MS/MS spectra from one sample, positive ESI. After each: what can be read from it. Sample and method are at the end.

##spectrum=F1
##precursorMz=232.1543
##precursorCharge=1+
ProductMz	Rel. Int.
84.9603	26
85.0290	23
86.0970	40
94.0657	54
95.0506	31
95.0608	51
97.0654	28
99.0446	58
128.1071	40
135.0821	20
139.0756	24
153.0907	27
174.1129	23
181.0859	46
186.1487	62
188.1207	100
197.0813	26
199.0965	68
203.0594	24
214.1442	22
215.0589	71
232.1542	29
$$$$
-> Tentative composition C11H22NO4+. Retention 0.8 min.

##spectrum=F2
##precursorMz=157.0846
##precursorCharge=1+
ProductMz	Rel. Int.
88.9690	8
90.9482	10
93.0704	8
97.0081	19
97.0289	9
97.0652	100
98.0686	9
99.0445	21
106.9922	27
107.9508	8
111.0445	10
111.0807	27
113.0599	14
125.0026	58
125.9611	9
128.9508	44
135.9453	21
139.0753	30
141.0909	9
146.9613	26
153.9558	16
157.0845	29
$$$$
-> Precursor loses H2O to 139.0753. Fragments with one fitting formula: 141.0909 C8H13O2+, 113.0599 C6H9O2+, 111.0807 C7H11O+, 111.0445 C6H7O2+, 99.0445 C5H7O2+, 97.0652 C6H9O+, 97.0289 C5H5O2+, 93.0704 C7H9+. Formula: undetermined. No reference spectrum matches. Retention 0.9 min.

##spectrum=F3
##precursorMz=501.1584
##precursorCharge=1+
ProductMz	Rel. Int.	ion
137.0596	5	C8H9O2+
138.0639	1
169.0484	1
185.0437	1
206.0548	4	C9H11NaO4+•
207.0657	2	C11H11O4+
229.0711	1
317.0495	1	C12H13O10+
317.0839	20	C11H18NaO9+
318.0873	3
341.0879	1
369.1157	4	C15H22NaO9+
501.1575	100	C20H30NaO13+ precursor
$$$$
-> [M+Na]+ of C20H30O13; a weak lead is COc1cc(OC)c(OC2OC(COC3OCC(O)(CO)C3O)C(O)C(O)C2O)c(OC)c1 or something close to it. Likely class: Organooxygen compounds. Retention 0.7 min.

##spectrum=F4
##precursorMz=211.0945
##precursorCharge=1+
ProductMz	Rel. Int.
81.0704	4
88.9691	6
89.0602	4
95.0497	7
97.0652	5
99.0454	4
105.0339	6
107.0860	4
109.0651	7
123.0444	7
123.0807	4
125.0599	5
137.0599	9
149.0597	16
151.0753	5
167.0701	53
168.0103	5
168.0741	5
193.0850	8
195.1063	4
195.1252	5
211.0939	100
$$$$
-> Tentative composition C9H16NaO4+. The call may need more than this one scan. Retention 0.6 min.

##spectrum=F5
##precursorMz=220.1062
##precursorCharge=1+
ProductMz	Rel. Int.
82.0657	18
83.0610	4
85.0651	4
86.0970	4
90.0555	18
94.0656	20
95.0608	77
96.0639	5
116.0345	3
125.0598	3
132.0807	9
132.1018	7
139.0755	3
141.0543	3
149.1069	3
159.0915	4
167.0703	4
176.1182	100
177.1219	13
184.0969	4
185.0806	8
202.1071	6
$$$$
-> Fragments with one fitting formula: 132.0807 C9H10N+, 95.0608 C5H7N2+, 94.0656 C6H8N+, 90.0555 C3H8NO2+, 82.0657 C5H8N+. Formula: undetermined. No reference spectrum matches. Retention 0.6 min.

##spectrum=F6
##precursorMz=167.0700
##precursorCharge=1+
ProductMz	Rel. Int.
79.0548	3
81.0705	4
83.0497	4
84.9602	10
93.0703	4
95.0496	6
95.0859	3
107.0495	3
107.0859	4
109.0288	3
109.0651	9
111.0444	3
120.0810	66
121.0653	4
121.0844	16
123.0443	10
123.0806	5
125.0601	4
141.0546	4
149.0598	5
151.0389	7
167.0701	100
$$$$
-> Fragments with one fitting formula: 141.0546 C7H9O3+, 125.0601 C7H9O2+, 123.0443 C7H7O2+, 121.0653 C8H9O+, 109.0651 C7H9O+, 107.0859 C8H11+, 107.0495 C7H7O+, 95.0496 C6H7O+, 93.0703 C7H9+, 83.0497 C5H7O+, 79.0548 C6H7+. Formula: undetermined. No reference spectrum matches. Retention 0.6 min.

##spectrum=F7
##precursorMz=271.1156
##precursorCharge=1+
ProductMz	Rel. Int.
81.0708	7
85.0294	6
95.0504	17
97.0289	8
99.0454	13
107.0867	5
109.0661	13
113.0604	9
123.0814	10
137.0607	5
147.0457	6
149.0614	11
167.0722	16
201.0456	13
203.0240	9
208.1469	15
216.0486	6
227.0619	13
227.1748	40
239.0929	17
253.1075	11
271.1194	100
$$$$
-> Formula: undetermined. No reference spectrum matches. Retention 0.9 min.

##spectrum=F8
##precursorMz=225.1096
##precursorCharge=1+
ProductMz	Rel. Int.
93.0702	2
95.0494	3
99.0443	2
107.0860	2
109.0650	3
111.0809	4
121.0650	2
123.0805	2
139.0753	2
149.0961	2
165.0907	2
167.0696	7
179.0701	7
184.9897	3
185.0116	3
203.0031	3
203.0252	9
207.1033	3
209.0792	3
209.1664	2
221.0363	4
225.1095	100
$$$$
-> Likely formula C10H18O4 ([M+Na]+, ion C10H18NaO4+). Retention 0.9 min.

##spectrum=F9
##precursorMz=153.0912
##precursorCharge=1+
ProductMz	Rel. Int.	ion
79.0548	9	C6H7+
81.0340	9	C5H5O+
81.0704	16	C6H9+
85.0289	8	C4H5O2+
90.9482	9
93.0703	16	C7H9+
95.0496	100	C6H7O+
95.0859	9	C7H11+
97.0652	17	C6H9O+
99.0445	14	C5H7O2+
105.0389	8
107.0858	9	C8H11+
109.0651	27	C7H9O+
111.0444	22	C6H7O2+
111.0807	42	C7H11O+
113.9639	44
125.0599	12	C7H9O2+
130.9820	15
131.9742	22
137.0233	25
137.0598	8	C8H9O2+
153.0909	20	C9H13O2+ precursor
$$$$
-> Likely formula C9H12O2 ([M+H]+, ion C9H13O2+). Retention 0.7 min.

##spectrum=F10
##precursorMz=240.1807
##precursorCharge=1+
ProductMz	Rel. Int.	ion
83.0505	4
84.0821	4
87.0454	4
89.0602	44	C4H9O2+
93.0712	4
95.0494	7	C6H7O+
99.0446	7	C5H7O2+
107.0706	5	C4H11O3+
109.0653	6	C7H9O+
111.0818	4
113.9637	5
123.0818	4
133.0859	25
151.0983	5
155.0930	5
171.0103	9
177.1128	7	C8H17O4+
181.0509	4
195.1226	100	C8H19O5+
196.1304	9
217.0165	12
223.0975	5
$$$$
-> [M+NH4]+ of C10H22O5; best candidate, uncertain: 3,6,9,12-Tetraoxatetradecan-1-ol, CCOCCOCCOCCOCCO. Likely class: Organooxygen compounds. Retention 0.7 min.
Structure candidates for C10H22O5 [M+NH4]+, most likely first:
  3,6,9,12-Tetraoxatetradecan-1-ol, CCOCCOCCOCCOCCO: 0.69
  not listed: 0.31

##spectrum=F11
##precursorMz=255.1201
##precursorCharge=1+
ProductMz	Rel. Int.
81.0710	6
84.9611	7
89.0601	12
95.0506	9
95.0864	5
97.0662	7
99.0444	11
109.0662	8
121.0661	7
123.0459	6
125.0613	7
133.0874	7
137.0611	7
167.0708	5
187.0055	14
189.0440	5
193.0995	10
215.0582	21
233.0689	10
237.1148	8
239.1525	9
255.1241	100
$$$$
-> Fragments with one fitting formula: 99.0444 C5H7O2+, 89.0601 C4H9O2+. Possible markers: 89.0601 (polyethylene glycol unit). Formula: undetermined. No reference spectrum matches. Retention 0.8 min.

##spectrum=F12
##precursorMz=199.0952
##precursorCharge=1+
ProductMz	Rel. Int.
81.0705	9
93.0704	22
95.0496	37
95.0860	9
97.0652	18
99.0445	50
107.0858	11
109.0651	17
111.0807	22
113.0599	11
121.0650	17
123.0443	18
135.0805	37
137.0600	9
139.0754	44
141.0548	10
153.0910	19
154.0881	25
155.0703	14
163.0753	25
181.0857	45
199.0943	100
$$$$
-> Precursor loses H2O to 181.0857, 2 H2O to 163.0753, CH2O2 to 153.0910, C2H4O2 to 139.0754. Fragments with one fitting formula: 155.0703 C8H11O3+, 141.0548 C7H9O3+, 137.0600 C8H9O2+, 123.0443 C7H7O2+, 121.0650 C8H9O+, 113.0599 C6H9O2+, 111.0807 C7H11O+, 109.0651 C7H9O+, 107.0858 C8H11+, 99.0445 C5H7O2+, 97.0652 C6H9O+, 95.0860 C7H11+, 95.0496 C6H7O+, 93.0704 C7H9+, 81.0705 C6H9+. Formula: undetermined. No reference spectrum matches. Retention 0.7 min.

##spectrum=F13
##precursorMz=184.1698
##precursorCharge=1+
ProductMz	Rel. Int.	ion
84.0814	3
85.0654	4	C5H9O+
93.0704	3
95.0496	7	C6H7O+
97.0652	3
102.0917	100	C5H12NO+
103.0950	7
107.0859	3
109.0650	4
111.0808	4
113.0599	7
113.9639	3
116.9722	2
117.9800	5
121.0650	3
125.0599	6
139.0753	5
141.0546	18
153.0546	5
167.0700	3
167.1068	3
184.1695	20	C11H22NO+ precursor
$$$$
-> Likely formula C11H21NO ([M+H]+, ion C11H22NO+). Retention 0.6 min.

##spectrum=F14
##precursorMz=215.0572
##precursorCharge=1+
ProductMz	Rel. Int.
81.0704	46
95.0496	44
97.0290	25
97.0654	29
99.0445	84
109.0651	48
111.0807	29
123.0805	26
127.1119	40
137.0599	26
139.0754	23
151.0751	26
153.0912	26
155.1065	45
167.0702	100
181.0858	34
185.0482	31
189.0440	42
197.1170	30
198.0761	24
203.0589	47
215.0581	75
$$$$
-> Fragments with one fitting formula: 139.0754 C8H11O2+, 137.0599 C8H9O2+, 111.0807 C7H11O+, 109.0651 C7H9O+, 99.0445 C5H7O2+, 97.0654 C6H9O+, 95.0496 C6H7O+, 81.0704 C6H9+. Formula: undetermined. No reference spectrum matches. Retention 0.8 min.

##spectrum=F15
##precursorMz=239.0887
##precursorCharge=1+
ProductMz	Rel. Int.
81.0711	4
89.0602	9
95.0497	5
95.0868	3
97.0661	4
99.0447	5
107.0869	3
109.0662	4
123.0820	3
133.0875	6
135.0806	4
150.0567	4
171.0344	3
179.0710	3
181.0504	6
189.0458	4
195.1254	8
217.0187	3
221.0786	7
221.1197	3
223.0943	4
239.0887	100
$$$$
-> Composition C10H16NaO5+; not identified further. This ion alone may not settle the call. Retention 0.8 min.

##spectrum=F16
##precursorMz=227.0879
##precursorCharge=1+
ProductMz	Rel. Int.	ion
84.0449	9
93.0702	6	C7H9+
95.0496	7	C6H7O+
97.0653	5	C6H9O+
109.0650	6	C7H9O+
113.9639	9
116.0708	17
121.0650	7	C8H9O+
123.0808	5
125.0600	5	C7H9O2+
137.0598	5	C8H9O2+
149.0616	8
151.0754	6	C9H11O2+
165.0907	5
167.0702	100	C9H11O3+
177.0546	8
181.0493	56
182.0531	7
195.0621	5	C8H12NaO4+
201.0432	14
209.0818	9
219.0539	5
$$$$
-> Tentative composition C9H16NaO5+. This ion alone may not settle the call. Retention 0.7 min.

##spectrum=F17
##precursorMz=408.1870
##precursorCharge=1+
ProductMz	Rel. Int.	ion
167.0702	100	C9H11O3+
168.0738	12
181.0521	2
181.0885	3
193.0887	5
211.0964	15	C11H15O4+
212.1026	2
229.1074	9	C11H17O5+
$$$$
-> [M+NH4]+ of C17H26O10; a weak lead is COc1cc(CC(O)CO)cc(OC)c1OC1OC(CO)C(O)C(O)C1O or something close to it. Retention 0.8 min.
Structure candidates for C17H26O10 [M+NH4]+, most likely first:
  COc1cc(CC(O)CO)cc(OC)c1OC1OC(CO)C(O)C(O)C1O: 0.53
  Todatriol glucoside, COc1cc(CC(O)COC2OC(CO)C(O)C(O)C2O)cc(O)c1OC: 0.10
  COc1cc(CC(O)COC2OC(CO)C(O)C(O)C2O)cc(OC)c1O: 0.06
  not listed: 0.31

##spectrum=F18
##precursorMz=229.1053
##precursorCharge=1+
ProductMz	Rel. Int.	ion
81.0704	3
84.0449	5
86.0969	9
90.0917	4
97.0652	4
99.0445	3
116.0708	8
118.0864	5
123.0806	3
125.0598	3
130.1226	5
149.0600	3
151.0749	4
165.0907	3
167.0702	100	C9H11O3+
167.1060	3
168.0736	12
169.0859	9	C9H13O3+
181.0857	4
183.1138	7
193.0858	4	C11H13O3+
229.1056	4	C11H17O5+ precursor
$$$$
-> Likely formula C11H16O5 ([M+H]+, ion C11H17O5+). Retention 0.9 min.

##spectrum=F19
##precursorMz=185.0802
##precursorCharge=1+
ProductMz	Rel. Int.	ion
79.0548	15	C6H7+
81.0704	28	C6H9+
85.0289	17	C4H5O2+
93.0703	15	C7H9+
95.0496	13	C6H7O+
95.0860	17	C7H11+
97.0652	20	C6H9O+
98.0605	16
102.0917	100
109.0651	28	C7H9O+
111.0808	13	C7H11O+
121.0650	26	C8H9O+
123.0805	17
125.0599	29	C7H9O2+
126.0915	13
127.0754	14	C7H11O2+
139.0753	15	C8H11O2+
141.0909	25	C8H13O2+
149.0598	15	C9H9O2+
153.0547	14	C8H9O3+
167.0724	13
185.0800	14	C9H13O4+ precursor
$$$$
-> Likely formula C9H12O4 ([M+H]+, ion C9H13O4+). Retention 0.7 min.
Structure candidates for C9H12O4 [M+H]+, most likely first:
  Vanylglycol, COc1cc(C(O)CO)ccc1O: 0.16
  not listed: 0.84

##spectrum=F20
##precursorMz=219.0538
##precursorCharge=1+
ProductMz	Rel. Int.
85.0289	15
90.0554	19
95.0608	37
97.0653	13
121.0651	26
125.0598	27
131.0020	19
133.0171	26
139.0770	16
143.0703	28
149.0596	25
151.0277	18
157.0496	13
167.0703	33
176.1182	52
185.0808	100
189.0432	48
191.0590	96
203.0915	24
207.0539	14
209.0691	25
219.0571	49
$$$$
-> Precursor loses CO to 191.0590, CH2O to 189.0432. Fragments with one fitting formula: 143.0703 C7H11O3+, 125.0598 C7H9O2+, 97.0653 C6H9O+, 95.0608 C5H7N2+, 90.0554 C3H8NO2+, 85.0289 C4H5O2+. Formula: undetermined. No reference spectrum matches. Retention 0.7 min.

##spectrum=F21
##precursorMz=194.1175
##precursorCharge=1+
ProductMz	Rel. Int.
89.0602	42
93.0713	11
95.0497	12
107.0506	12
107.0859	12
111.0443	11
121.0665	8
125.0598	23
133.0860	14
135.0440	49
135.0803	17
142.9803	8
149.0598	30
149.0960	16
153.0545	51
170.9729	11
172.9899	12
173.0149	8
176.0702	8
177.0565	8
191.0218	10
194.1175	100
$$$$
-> Composition C11H16NO2+; not identified further. Retention 0.8 min.

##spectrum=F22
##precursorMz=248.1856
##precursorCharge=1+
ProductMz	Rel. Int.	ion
85.0653	40	C5H9O+
95.0501	8	C6H7O+
95.0867	18
97.0661	17
99.0453	21
107.0866	8
109.0651	64	C7H9O+
123.0821	20
125.0614	15
125.0965	29
127.0756	50	C7H11O2+
149.0977	21
155.1066	79	C9H15O2+
167.1066	84	C10H15O2+
168.1118	14
177.0922	8
184.0990	8
185.1170	100	C10H17O3+
186.1230	15
195.1045	17
197.1175	32
215.1309	17
$$$$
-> Likely formula C12H22O4 ([M+NH4]+, ion C12H26NO4+). Retention 0.8 min.

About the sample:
Source given for the study: environmental samples
Instrument: Q-Exactive
Preparation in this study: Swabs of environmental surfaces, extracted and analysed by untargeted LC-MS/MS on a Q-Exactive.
Setting: human habitat
Material: environmental swab
Project: MS Human Habitat Group 2
